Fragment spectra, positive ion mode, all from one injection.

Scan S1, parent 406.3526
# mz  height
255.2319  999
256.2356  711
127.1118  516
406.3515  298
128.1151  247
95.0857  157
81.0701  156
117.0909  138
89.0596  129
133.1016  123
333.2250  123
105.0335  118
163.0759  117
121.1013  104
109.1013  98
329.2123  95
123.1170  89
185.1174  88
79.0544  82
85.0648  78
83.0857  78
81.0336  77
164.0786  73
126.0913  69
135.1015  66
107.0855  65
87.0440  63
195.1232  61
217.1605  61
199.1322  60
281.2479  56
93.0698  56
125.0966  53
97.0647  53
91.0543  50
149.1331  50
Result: Tentative composition C22H48NO5+. Another ion of the same compound would help confirm this. Some main peaks are unassigned, so the spectrum may be mixed. It comes off at 11.1 min.

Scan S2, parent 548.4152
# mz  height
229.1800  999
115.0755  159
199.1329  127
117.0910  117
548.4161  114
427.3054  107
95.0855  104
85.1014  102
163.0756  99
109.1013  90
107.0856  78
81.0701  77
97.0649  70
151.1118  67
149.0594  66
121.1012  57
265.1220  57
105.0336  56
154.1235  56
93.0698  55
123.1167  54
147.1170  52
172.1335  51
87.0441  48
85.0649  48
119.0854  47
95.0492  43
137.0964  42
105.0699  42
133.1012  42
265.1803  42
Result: Candidate ion formulas, none certain: C29H58NO8+ (score 0.67, explains 91%). Assuming C29H58NO8+: fragment formulas: 265.1803 C16H25O3+, 229.1800 C13H25O3+, 199.1329 C11H19O3+, 172.1335 C9H18NO2+, 163.0756 C10H11O2+, 154.1235 C9H16NO+, 151.1118 C10H15O+, 149.0594 C9H9O2+, 147.1170 C11H15+, 137.0964 C9H13O+, 133.1012 C10H13+, 123.1167 C9H15+, 121.1012 C9H13+, 119.0854 C9H11+, 117.0910 C6H13O2+, 115.0755 C6H11O2+, 109.1013 C8H13+, 107.0856 C8H11+, 105.0699 C8H9+, 105.0336 C7H5O+, 97.0649 C6H9O+, 95.0855 C7H11+, 95.0492 C6H7O+, 93.0698 C7H9+, 87.0441 C4H7O2+, 85.1014 C6H13+, 85.0649 C5H9O+, 81.0701 C6H9+. It comes off at 11.2 min.

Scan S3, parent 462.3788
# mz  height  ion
199.1328  999  C11H19O3+
229.1798  249  C13H25O3+
191.1427  190  C13H19O+
109.1011  149  C8H13+
151.1119  148  C10H15O+
95.0856  109  C7H11+
123.1170  101  C9H15+
163.0756  97  C10H11O2+
81.0701  90  C6H9+
107.0857  77  C8H11+
147.1174  72  C11H15+
95.0495  69  C6H7O+
334.2728  66
93.0703  66  C7H9+
320.2574  62
83.0860  61  C6H11+
241.1804  55  C14H25O3+
113.0600  54  C6H9O2+
135.0811  53  C9H11O+
85.1017  53  C6H13+
235.1702  52  C15H23O2+
133.1019  52  C10H13+
85.0652  48  C5H9O+
165.1281  48  C11H17O+
149.1329  48  C11H17+
121.1017  47  C9H13+
99.0444  46  C5H7O2+
119.0860  45  C9H11+
123.0811  45  C8H11O+
173.1329  44  C13H17+
207.1378  43  C13H19O2+
105.0702  43  C8H9+
159.1176  41  C12H15+
173.1178  40  C9H17O3+
Result: Ion C25H52NO6+, likely [M+NH4]+ of C25H48O6; structure open. Estimated probability 0.71. It comes off at 11.2 min.

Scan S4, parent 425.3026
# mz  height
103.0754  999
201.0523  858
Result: Candidate ion formulas, none certain: C21H46O6P+ (score 0.76, explains 75%); C26H42NaO3+ (score 0.11, explains 75%). The first would be C21H45O6P as [M+H]+. Assuming C21H46O6P+: peaks explained: 201.0523 C5H14O6P+, 103.0754 C5H11O2+. It comes off at 11.2 min.

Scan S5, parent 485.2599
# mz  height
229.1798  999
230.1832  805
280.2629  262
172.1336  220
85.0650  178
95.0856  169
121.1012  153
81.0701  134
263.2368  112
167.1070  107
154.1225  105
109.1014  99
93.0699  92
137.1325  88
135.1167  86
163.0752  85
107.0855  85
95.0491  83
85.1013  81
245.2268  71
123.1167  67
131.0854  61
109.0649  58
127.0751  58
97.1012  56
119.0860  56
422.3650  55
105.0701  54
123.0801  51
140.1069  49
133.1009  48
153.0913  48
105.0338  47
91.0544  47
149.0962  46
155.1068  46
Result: By mass alone: 172.1336 C9H18NO2+, 167.1070 C10H15O2+, 154.1225 C9H16NO+, 137.1325 C10H17+, 135.1167 C10H15+, 131.0854 C10H11+, 127.0751 C7H11O2+, 123.1167 C9H15+, 123.0801 C8H11O+, 121.1012 C9H13+, 119.0860 C9H11+, 109.1014 C8H13+, 109.0649 C7H9O+, 107.0855 C8H11+, 105.0701 C8H9+, 97.1012 C7H13+, 95.0856 C7H11+, 95.0491 C6H7O+, 93.0699 C7H9+, 85.1013 C6H13+, 85.0650 C5H9O+, 81.0701 C6H9+. It comes off at 11.2 min.

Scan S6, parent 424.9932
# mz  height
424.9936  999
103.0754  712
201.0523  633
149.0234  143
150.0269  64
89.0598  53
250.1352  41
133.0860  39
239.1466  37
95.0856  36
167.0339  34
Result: By mass alone: 133.0860 C6H13O3+, 103.0754 C5H11O2+, 95.0856 C7H11+, 89.0598 C4H9O2+. Candidate ion formulas, none certain: C15H14KO10S+ (score 0.11, explains 78%). It comes off at 11.2 min.

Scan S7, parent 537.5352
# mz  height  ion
282.2794  999  C18H36NO+
281.2953  319  C18H37N2+
299.3059  204  C18H39N2O+
537.5355  73  precursor
91.0575  43
Result: [M+H]+ of C34H68N2O2; probably N-[2-(hexadecanoylamino)ethyl]hexadecanamide, CCCCCCCCCCCCCCCC(=O)NCCNC(=O)CCCCCCCCCCCCCCC or a near isomer. Class: Fatty Acyls. Estimated probability 0.73. It comes off at 11.2 min.
Possible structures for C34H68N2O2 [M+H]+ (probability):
  73% N-[2-(hexadecanoylamino)ethyl]hexadecanamide, CCCCCCCCCCCCCCCC(=O)NCCNC(=O)CCCCCCCCCCCCCCC
  4% 2-hexyl-N-[2-(2-hexyldecanoylamino)ethyl]decanamide, CCCCCCCCC(CCCCCC)C(=O)NCCNC(=O)C(CCCCCC)CCCCCCCC
  23% other

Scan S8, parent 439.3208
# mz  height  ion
353.2478  999  C24H33O2+ (C5H10O lost)
439.3218  507  precursor
297.1852  188  C20H25O2+ (C9H18O lost)
89.0598  161
109.1012  116  C8H13+
382.9466  102
133.0863  94
195.1378  92  C12H19O2+
239.1487  88
327.1954  77  C21H27O3+ (C8H16 lost)
95.0857  76  C7H11+
240.1535  61
151.1484  58  C11H19+
149.1325  52  C11H17+
139.0754  49  C8H11O2+
123.1168  46  C9H15+
125.0963  45  C8H13O+
90.0633  44
326.1890  41
Result: Tentative composition C29H43O3+. Estimated probability 0.65. It comes off at 11.3 min.

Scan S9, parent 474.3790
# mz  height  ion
439.3203  999
257.2112  450  C15H29O3+
353.2470  444
199.1328  279  C11H19O3+
229.1797  168  C13H25O3+
95.0856  159  C7H11+
109.1013  147  C8H13+
81.0701  145  C6H9+
219.1746  121  C15H23O+
107.0855  96  C8H11+
121.1011  95  C9H13+
123.1168  87  C9H15+
163.0755  84  C10H11O2+
153.0912  80  C9H13O2+
223.1689  79  C14H23O2+
145.1012  77  C11H13+
119.0857  75  C9H11+
135.1170  74  C10H15+
159.1163  72  C12H15+
93.0699  70  C7H9+
85.0647  70  C5H9O+
105.0699  70  C8H9+
95.0491  66  C6H7O+
133.1012  62  C10H13+
99.0806  62  C6H11O+
151.1117  58  C10H15O+
97.1013  56  C7H13+
147.1171  55  C11H15+
247.1482  54
113.0598  54  C6H9O2+
83.0856  53  C6H11+
173.1326  48  C13H17+
149.1330  48  C11H17+
221.1535  47  C14H21O2+
125.0961  47  C8H13O+
79.0543  45  C6H7+
Result: Ion C26H52NO6+, likely [M+NH4]+ of C26H48O6; structure open. A better scan would help confirm this. Estimated probability 0.77. It comes off at 11.3 min.

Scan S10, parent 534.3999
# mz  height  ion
229.1801  999  C13H25O3+
243.1957  251  C14H27O3+
85.1013  141  C6H13+
201.1486  71  C11H21O3+
427.3055  69
441.3215  48  C25H45O6+ (C3H11NO2 lost)
199.1328  41  C11H19O3+
Result: Tentative composition C28H56NO8+. Estimated probability 0.72. It comes off at 11.3 min.

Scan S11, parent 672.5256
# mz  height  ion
89.0598  999  C4H9O2+
133.0860  584  C6H13O3+
177.1122  144  C8H17O4+
459.2791  84  C20H43O11+
163.0752  84  C10H11O2+
87.0442  80  C4H7O2+
172.1336  77  C9H18NO2+
154.1223  59  C9H16NO+
85.0650  41  C5H9O+
Result: Ion C34H74NO11+, likely [M+NH4]+ of C34H70O11; structure open. Class: Organooxygen compounds. Estimated probability 0.89. It comes off at 11.3 min.
Possible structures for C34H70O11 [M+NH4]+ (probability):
  28% CCCCCCCCCCCCCCOCCOCCOCCOCCOCCOCCOCCOCCOCCOCCO
  5% CCCCCCCCCCCCC(C)OCCOCCOCCOCCOCCOCCOCCOCCOCCOCCO (in silico)
  67% other

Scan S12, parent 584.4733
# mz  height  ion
89.0598  999  C4H9O2+
133.0860  673  C6H13O3+
371.2280  269  C16H35O9+
177.1122  214  C8H17O4+
Result: Tentatively CCCCCCCCCCCCCCOCCOCCOCCOCCOCCOCCOCCOCCO or a related isomer (C30H62O9, [M+NH4]+). Class: Organooxygen compounds. Estimated probability 0.60. It comes off at 11.3 min.
Possible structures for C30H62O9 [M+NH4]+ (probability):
  60% CCCCCCCCCCCCCCOCCOCCOCCOCCOCCOCCOCCOCCO
  40% other

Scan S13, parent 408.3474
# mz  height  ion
89.0598  999
195.1228  888
126.0914  742  C7H12NO+
144.1020  585  C7H14NO2+
133.0859  489
81.0701  125  C6H9+
98.0965  117  C6H12N+
83.0856  103  C6H11+
127.0755  93  C7H11O2+
151.0963  90
107.0703  78  C4H11O3+
177.1123  73
112.0756  47  C6H10NO+
251.0463  42
109.1012  41  C8H13+
Result: Ion C25H46NO3+, likely [M+H]+ of C25H45NO3; structure open. A better scan would help confirm this. Estimated probability 0.74. It comes off at 11.3 min.

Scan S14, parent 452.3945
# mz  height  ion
89.0598  999
239.1491  839  C10H23O6+
133.0860  744
177.1124  101
151.0967  64  C6H15O4+
195.1229  46  C8H19O5+
Result: [M+NH4]+ of C24H50O6; probably CCCCCCCCCCCCCCOCCOCCOCCOCCOCCO or a near isomer. Class: Organooxygen compounds. Estimated probability 0.75. It comes off at 11.3 min.
Possible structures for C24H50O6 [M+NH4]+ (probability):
  75% CCCCCCCCCCCCCCOCCOCCOCCOCCOCCO
  25% other

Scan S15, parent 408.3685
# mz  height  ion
195.1227  999  C8H19O5+
89.0598  778
133.0859  420
151.0964  89  C6H15O4+
177.1122  79
107.0703  63  C4H11O3+
126.0914  47
Result: Tentatively 2-[2-[2-(2-tetradecoxyethoxy)ethoxy]ethoxy]ethanol, CCCCCCCCCCCCCCOCCOCCOCCOCCO or a related isomer (C22H46O5, [M+NH4]+). Class: Organooxygen compounds. Estimated probability 0.64. It comes off at 11.4 min.
Possible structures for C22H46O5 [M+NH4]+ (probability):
  64% 2-[2-[2-(2-tetradecoxyethoxy)ethoxy]ethoxy]ethanol, CCCCCCCCCCCCCCOCCOCCOCCOCCO
  36% other

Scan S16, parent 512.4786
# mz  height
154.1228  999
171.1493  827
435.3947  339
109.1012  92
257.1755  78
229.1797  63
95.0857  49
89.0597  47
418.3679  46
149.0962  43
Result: By mass alone: 171.1493 C9H19N2O+, 154.1228 C9H16NO+, 109.1012 C8H13+. Candidate ion formulas, none certain: C30H62N3O3+ (score 0.48, explains 92%). It comes off at 11.4 min.

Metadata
Source given for the study: environmental samples
Acquired on: Q Exactive
Study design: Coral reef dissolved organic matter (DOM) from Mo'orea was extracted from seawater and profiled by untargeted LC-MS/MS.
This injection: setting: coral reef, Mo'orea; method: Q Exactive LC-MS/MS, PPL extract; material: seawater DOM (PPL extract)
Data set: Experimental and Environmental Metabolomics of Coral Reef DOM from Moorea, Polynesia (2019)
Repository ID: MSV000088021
